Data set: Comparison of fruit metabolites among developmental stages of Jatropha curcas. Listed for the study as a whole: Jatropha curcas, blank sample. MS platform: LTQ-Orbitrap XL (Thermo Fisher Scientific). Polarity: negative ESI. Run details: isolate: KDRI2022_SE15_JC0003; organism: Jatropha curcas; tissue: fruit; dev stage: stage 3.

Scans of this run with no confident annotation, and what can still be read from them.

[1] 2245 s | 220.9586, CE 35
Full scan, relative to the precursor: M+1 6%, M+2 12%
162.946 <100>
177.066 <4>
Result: The ion is C8H5Cl2O3-. What was isolated is the M+2 isotope of that ion.

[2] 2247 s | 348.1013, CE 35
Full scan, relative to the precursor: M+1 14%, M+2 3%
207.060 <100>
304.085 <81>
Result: Tentatively Ampicillin, CC1(C)SC2C(NC(=O)C(N)c3ccccc3)C(=O)N2C1C(=O)O or a related isomer (C16H19N3O4S, [M-H]-). A better scan would help confirm this.
Peak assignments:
207.060 C10H11N2OS-
Candidates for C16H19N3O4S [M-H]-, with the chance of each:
Ampicillin, CC1(C)SC2C(NC(=O)C(N)c3ccccc3)C(=O)N2C1C(=O)O (0.68)
Penicillin T, CC1(C)SC2C(NC(=O)Cc3ccc(N)cc3)C(=O)N2C1C(=O)O (0.03)
not listed (0.29)

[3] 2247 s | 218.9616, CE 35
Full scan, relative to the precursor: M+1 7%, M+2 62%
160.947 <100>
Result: Ion formula probably C8H5Cl2O3-. Some main peaks are unassigned, so the spectrum may be mixed.

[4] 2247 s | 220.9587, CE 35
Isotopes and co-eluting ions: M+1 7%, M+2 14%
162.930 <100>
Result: The ion is C8H5Cl2O3-. What was isolated is the M+2 isotope of that ion.

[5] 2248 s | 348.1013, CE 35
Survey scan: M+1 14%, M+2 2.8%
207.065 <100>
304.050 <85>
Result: Tentatively Ampicillin, CC1(C)SC2C(NC(=O)C(N)c3ccccc3)C(=O)N2C1C(=O)O or a related isomer (C16H19N3O4S, [M-H]-). A better scan would help confirm this.
Candidates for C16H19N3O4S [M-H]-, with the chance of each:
Ampicillin, CC1(C)SC2C(NC(=O)C(N)c3ccccc3)C(=O)N2C1C(=O)O (0.68)
Penicillin T, CC1(C)SC2C(NC(=O)Cc3ccc(N)cc3)C(=O)N2C1C(=O)O (0.03)
not listed (0.29)

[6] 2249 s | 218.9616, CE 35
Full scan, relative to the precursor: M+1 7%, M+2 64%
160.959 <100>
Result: The ion is C8H5Cl2O3-. A better scan would help confirm this. Some main peaks are unassigned, so the spectrum may be mixed.

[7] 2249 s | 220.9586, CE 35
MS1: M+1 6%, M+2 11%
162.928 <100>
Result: The ion is C8H5Cl2O3-. What was isolated is the M+2 isotope of that ion.

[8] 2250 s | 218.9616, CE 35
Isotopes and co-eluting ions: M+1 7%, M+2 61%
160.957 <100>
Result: The ion is C8H5Cl2O3-.
Peak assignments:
160.957 C6H3Cl2O-

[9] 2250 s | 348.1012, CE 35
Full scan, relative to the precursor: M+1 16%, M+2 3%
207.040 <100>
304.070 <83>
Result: Tentatively Ampicillin, CC1(C)SC2C(NC(=O)C(N)c3ccccc3)C(=O)N2C1C(=O)O or a related isomer (C16H19N3O4S, [M-H]-). A better scan would help confirm this.
Peak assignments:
207.040 C9H7N2O4-
Candidates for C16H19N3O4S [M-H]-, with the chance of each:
Ampicillin, CC1(C)SC2C(NC(=O)C(N)c3ccccc3)C(=O)N2C1C(=O)O (0.68)
Penicillin T, CC1(C)SC2C(NC(=O)Cc3ccc(N)cc3)C(=O)N2C1C(=O)O (0.03)
not listed (0.29)

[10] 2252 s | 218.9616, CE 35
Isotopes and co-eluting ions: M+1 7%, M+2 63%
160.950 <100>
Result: The ion is C8H5Cl2O3-. A better scan would help confirm this. Some main peaks are unassigned, so the spectrum may be mixed.

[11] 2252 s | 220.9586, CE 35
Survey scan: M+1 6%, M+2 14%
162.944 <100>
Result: The ion is C8H5Cl2O3-. What was isolated is the M+2 isotope of that ion.

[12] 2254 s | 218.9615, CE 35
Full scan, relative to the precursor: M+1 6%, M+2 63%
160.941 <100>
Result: The ion is C8H5Cl2O3-. A better scan would help confirm this. Some main peaks are unassigned, so the spectrum may be mixed.

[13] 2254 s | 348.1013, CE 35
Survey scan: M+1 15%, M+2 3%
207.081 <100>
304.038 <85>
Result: Ion formula probably C16H18N3O4S-. A better scan would help confirm this.

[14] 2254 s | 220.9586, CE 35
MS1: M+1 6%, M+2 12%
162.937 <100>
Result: Tentatively 2,4-Dichlorophenoxyacetic acid, O=C(O)COc1ccc(Cl)cc1Cl (C8H6Cl2O3, [M-H]-). Likely class: Benzene and substituted derivatives. What was isolated is the M+2 isotope of that ion.

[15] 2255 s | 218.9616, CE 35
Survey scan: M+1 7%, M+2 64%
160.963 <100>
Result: The ion is C8H5Cl2O3-. A better scan would help confirm this. Some main peaks are unassigned, so the spectrum may be mixed.
